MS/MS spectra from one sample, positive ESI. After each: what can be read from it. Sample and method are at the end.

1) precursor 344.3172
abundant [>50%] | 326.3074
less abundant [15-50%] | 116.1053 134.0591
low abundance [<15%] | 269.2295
A weak lead: Cer 20:0;O2, C20H41NO3, [M+H]+. (p = 0.52). Observed at 490 s.
Peaks: m/z 326.3074 C20H40NO2+ loss of H2O

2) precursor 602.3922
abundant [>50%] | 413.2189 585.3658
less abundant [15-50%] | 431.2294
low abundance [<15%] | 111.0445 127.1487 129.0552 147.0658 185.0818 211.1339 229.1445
Mass differences fit NH3 to 585.3658. Candidate ion formulas, none certain: C31H56NO10+ (score 0.87, explains 98%). Top candidate: [M+NH4]+ of C31H52O10. Under C31H56NO10+: fragments: 585.3658 C31H53O10+, 431.2294 C21H35O9+, 413.2189 C21H33O8+, 229.1445 C12H21O4+, 211.1339 C12H19O3+, 129.0552 C6H9O3+, 127.1487 C9H19+, 111.0445 C6H7O2+. Observed at 441 s.

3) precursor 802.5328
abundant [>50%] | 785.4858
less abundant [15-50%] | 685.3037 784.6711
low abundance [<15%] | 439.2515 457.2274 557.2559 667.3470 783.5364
Tentative composition C40H77NNaO13+. This ion alone may not settle the call. Observed at 399 s.

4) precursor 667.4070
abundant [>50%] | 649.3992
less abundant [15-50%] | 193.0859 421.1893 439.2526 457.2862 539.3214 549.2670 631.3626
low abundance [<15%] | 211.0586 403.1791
Tentative composition C36H59O11+. A better scan would help confirm this. Observed at 369 s.

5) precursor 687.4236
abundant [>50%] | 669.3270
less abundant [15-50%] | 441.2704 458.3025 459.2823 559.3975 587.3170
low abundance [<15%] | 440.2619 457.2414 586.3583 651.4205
Tentative composition C36H61O12+. What was isolated is the M+2 isotope of that ion. Observed at 366 s.

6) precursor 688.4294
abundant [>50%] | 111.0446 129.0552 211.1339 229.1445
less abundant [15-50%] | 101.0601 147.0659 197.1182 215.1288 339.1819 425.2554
Ion C35H62NO12+, likely [M+NH4]+ of C35H58O12; structure open. (p = 0.76). Observed at 340 s.
Peaks: m/z 425.2554 C23H37O7+; m/z 339.1819 C18H27O6+; m/z 229.1445 C12H21O4+; m/z 215.1288 C11H19O4+; m/z 211.1339 C12H19O3+; m/z 197.1182 C11H17O3+; m/z 147.0659 C6H11O4+; m/z 129.0552 C6H9O3+; m/z 111.0446 C6H7O2+; m/z 101.0601 C5H9O2+

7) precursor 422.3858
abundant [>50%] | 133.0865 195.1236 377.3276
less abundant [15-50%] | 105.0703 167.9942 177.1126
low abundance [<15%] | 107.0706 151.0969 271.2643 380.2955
Ion C23H52NO5+, likely [M+NH4]+ of C23H48O5; structure open. (p = 0.88). Observed at 519 s.
Peaks: m/z 377.3276 C21H45O5+ loss of C2H7N; m/z 195.1236 C8H19O5+; m/z 151.0969 C6H15O4+; m/z 107.0706 C4H11O3+; m/z 105.0703 C8H9+
Possible structures for C23H48O5 [M+NH4]+ (probability): 2-[2-[2-(2-pentadecoxyethoxy)ethoxy]ethoxy]ethanol, CCCCCCCCCCCCCCCOCCOCCOCCOCCO: 0.45; CCCCCCCCCCCC(C)CCOCCOCCOCCOCCO (in silico): 0.03; none of these: 0.52

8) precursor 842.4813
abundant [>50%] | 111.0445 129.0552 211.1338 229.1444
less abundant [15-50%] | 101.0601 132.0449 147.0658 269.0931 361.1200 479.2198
Fragments with one fitting formula: 147.0658 C6H11O4+, 129.0552 C6H9O3+, 111.0445 C6H7O2+, 101.0601 C5H9O2+. Observed at 373 s.

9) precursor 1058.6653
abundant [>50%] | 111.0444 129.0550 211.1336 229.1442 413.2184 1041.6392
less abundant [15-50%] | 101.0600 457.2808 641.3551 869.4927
Tentative composition C55H96NO18+. (p = 0.86). Observed at 505 s.
Peaks: m/z 1041.6392 C55H93O18+ loss of NH3; m/z 869.4927 C45H73O16+ loss of C10H23NO2; m/z 641.3551 C33H53O12+; m/z 457.2808 C24H41O8+; m/z 413.2184 C21H33O8+; m/z 229.1442 C12H21O4+; m/z 211.1336 C12H19O3+; m/z 129.0550 C6H9O3+; m/z 111.0444 C6H7O2+; m/z 101.0600 C5H9O2+

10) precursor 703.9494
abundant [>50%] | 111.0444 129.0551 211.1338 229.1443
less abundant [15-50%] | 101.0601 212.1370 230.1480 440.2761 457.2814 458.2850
Fragments with one fitting formula: 129.0551 C6H9O3+, 111.0444 C6H7O2+, 101.0601 C5H9O2+. Observed at 461 s.

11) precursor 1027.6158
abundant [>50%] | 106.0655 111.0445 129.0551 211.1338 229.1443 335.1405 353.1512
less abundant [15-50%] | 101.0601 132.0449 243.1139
Fragments with one fitting formula: 129.0551 C6H9O3+, 111.0445 C6H7O2+, 106.0655 C7H8N+, 101.0601 C5H9O2+. Observed at 342 s.

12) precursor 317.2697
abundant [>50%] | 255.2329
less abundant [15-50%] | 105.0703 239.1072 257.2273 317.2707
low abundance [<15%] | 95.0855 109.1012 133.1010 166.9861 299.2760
Ion C18H37O4+, likely [M+H]+ of C18H36O4; structure open. (p = 0.78). Observed at 518 s.
Peaks: m/z 317.2707 precursor; m/z 255.2329 C16H31O2+ loss of C2H6O2; m/z 133.1010 C10H13+ loss of C8H24O4; m/z 109.1012 C8H13+; m/z 105.0703 C8H9+; m/z 95.0855 C7H11+
Possible structures for C18H36O4 [M+H]+ (probability): 2-(2-hydroxyethoxy)ethyl tetradecanoate, CCCCCCCCCCCCCC(=O)OCCOCCO: 0.32; 9,10-Dihydroxystearic acid, CCCCCCCCC(O)C(O)CCCCCCCC(=O)O: 0.09; none of these: 0.59

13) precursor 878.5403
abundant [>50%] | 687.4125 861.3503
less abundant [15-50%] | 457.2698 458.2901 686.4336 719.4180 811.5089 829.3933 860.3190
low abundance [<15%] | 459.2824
Tentative composition C44H78NO16+. What was isolated is the M+2 isotope of that ion. Observed at 359 s.

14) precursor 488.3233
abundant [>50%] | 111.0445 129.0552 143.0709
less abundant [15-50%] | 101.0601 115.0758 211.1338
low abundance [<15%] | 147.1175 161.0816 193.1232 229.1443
Tentative composition C25H46NO8+. (p = 0.78). Observed at 361 s.
Peaks: m/z 229.1443 C12H21O4+; m/z 211.1338 C12H19O3+; m/z 193.1232 C12H17O2+; m/z 161.0816 C7H13O4+; m/z 147.1175 C11H15+; m/z 143.0709 C7H11O3+; m/z 129.0552 C6H9O3+; m/z 115.0758 C6H11O2+; m/z 111.0445 C6H7O2+; m/z 101.0601 C5H9O2+

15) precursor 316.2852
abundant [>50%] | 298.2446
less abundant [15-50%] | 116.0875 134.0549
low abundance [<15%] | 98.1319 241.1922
Tentative composition C18H38NO3+. Much of the strong signal is not assigned to this ion. Observed at 408 s.

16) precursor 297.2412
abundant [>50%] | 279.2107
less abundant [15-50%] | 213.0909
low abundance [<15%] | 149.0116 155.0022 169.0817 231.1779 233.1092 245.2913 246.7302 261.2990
Tentative composition C16H34NaO3+. This ion alone may not settle the call. Much of the strong signal is not assigned to this ion. Observed at 493 s.

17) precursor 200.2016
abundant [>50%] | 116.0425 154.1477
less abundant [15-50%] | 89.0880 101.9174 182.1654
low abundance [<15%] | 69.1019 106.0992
Tentative composition C12H26NO+. Much of the strong signal is not assigned to this ion. Observed at 380 s.

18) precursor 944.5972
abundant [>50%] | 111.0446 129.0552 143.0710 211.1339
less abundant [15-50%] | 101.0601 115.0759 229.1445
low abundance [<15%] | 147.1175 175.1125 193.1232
Fragments with one fitting formula: 147.1175 C11H15+, 143.0710 C7H11O3+, 129.0552 C6H9O3+, 115.0759 C6H11O2+, 111.0446 C6H7O2+, 101.0601 C5H9O2+. Observed at 437 s.

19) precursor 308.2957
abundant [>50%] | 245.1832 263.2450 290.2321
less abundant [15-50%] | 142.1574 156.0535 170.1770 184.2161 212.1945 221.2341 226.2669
Tentative composition C20H38NO+. Much of the strong signal is not assigned to this ion. Observed at 415 s.

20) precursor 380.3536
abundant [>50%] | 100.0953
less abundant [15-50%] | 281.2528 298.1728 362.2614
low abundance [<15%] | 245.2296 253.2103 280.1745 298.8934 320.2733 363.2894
Composition C24H46NO2+; not identified further. A better scan would help confirm this. Much of the strong signal is not assigned to this ion. Observed at 511 s.

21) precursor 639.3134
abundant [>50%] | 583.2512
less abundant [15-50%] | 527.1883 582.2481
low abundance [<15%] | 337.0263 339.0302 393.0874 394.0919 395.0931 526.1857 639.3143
Mass differences fit C4H8 to 583.2512. Observed at 487 s.

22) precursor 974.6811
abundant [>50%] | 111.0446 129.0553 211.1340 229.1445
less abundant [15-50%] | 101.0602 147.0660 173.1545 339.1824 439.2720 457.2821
Fragments with one fitting formula: 173.1545 C10H21O2+, 147.0660 C6H11O4+, 129.0553 C6H9O3+, 111.0446 C6H7O2+, 101.0602 C5H9O2+. Observed at 532 s.

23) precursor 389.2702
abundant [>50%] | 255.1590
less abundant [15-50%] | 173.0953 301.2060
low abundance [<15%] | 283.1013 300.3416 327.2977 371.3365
Composition C24H37O4+; not identified further. A better scan would help confirm this. Observed at 443 s.

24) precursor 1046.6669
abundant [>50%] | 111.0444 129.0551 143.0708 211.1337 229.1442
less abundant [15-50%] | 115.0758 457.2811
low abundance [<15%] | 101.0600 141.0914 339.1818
Fragments with one fitting formula: 143.0708 C7H11O3+, 141.0914 C8H13O2+, 129.0551 C6H9O3+, 115.0758 C6H11O2+, 111.0444 C6H7O2+, 101.0600 C5H9O2+. Observed at 453 s.

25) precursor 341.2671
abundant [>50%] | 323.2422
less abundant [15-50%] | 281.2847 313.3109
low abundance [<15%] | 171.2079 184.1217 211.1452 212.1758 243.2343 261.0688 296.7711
Composition C18H38NaO4+; not identified further. This ion alone may not settle the call. Much of the strong signal is not assigned to this ion. Observed at 482 s.

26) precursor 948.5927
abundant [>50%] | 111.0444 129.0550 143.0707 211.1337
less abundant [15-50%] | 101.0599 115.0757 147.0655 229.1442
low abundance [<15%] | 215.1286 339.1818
Tentative composition C48H86NO17+. (p = 0.70). Observed at 338 s.
Peaks: m/z 339.1818 C18H27O6+; m/z 229.1442 C12H21O4+; m/z 215.1286 C11H19O4+; m/z 211.1337 C12H19O3+; m/z 147.0655 C6H11O4+; m/z 143.0707 C7H11O3+; m/z 129.0550 C6H9O3+; m/z 115.0757 C6H11O2+; m/z 111.0444 C6H7O2+; m/z 101.0599 C5H9O2+

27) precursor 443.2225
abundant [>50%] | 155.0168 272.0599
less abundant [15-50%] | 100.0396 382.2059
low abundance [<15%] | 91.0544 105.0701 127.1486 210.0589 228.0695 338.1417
Candidate ion formulas, none certain: C21H35N2O6S+ (score 0.55, explains 84%). Top candidate: [M+H]+ of C21H34N2O6S. Under C21H35N2O6S+: fragments: 382.2059 C20H32NO4S+, 272.0599 C11H14NO5S+, 228.0695 C10H14NO3S+, 210.0589 C10H12NO2S+, 155.0168 C7H7O2S+, 127.1486 C9H19+, 105.0701 C8H9+, 100.0396 C4H6NO2+, 91.0544 C7H7+. Observed at 339 s.

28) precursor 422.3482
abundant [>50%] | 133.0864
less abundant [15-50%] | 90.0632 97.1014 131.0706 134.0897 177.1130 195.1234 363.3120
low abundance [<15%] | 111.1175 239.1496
Tentative composition C22H48NO6+. (p = 0.70). Observed at 501 s.
Peaks: m/z 363.3120 C20H43O5+ loss of C2H5NO; m/z 239.1496 C10H23O6+ loss of C12H25N; m/z 195.1234 C8H19O5+; m/z 131.0706 C6H11O3+; m/z 111.1175 C8H15+; m/z 97.1014 C7H13+

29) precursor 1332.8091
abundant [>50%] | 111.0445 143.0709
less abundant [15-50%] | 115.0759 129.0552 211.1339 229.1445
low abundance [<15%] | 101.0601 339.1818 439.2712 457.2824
Fragments with one fitting formula: 143.0709 C7H11O3+, 129.0552 C6H9O3+, 115.0759 C6H11O2+, 111.0445 C6H7O2+, 101.0601 C5H9O2+. Observed at 417 s.

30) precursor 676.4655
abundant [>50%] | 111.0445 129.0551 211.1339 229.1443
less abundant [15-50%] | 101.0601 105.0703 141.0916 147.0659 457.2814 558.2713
Candidate ion formulas, none certain: C35H66NO11+ (score 0.77, explains 93%). Top candidate: [M+NH4]+ of C35H62O11. Under C35H66NO11+: peaks explained: 457.2814 C24H41O8+, 229.1443 C12H21O4+, 211.1339 C12H19O3+, 147.0659 C6H11O4+, 141.0916 C8H13O2+, 129.0551 C6H9O3+, 111.0445 C6H7O2+, 105.0703 C8H9+, 101.0601 C5H9O2+. Observed at 379 s.

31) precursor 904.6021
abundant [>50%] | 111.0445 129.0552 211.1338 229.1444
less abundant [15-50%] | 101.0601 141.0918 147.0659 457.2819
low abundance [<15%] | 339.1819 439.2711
Fragments with one fitting formula: 147.0659 C6H11O4+, 141.0918 C8H13O2+, 129.0552 C6H9O3+, 111.0445 C6H7O2+, 101.0601 C5H9O2+. Observed at 415 s.

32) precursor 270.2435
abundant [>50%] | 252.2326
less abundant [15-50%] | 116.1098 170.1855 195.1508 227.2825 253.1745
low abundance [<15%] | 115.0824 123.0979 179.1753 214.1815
Composition C16H32NO2+; not identified further. Much of the strong signal is not assigned to this ion. Observed at 546 s.

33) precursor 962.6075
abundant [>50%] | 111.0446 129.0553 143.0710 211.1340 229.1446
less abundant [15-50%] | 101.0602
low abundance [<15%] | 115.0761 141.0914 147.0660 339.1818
Fragments with one fitting formula: 147.0660 C6H11O4+, 143.0710 C7H11O3+, 141.0914 C8H13O2+, 129.0553 C6H9O3+, 115.0761 C6H11O2+, 111.0446 C6H7O2+, 101.0602 C5H9O2+. Observed at 390 s.

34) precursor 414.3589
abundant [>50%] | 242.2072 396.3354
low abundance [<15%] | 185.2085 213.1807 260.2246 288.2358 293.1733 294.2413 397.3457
Tentative composition C24H48NO4+. Much of the strong signal is not assigned to this ion. Observed at 546 s.

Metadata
Species: Homo sapiens
Instrument: LTQ Orbitrap Velos
Run details: treatment: SARS-CoV-2 infection (USA-WA1/2020); strain: HEK293T-ACE2; material: cells; time: 24 h
Dataset: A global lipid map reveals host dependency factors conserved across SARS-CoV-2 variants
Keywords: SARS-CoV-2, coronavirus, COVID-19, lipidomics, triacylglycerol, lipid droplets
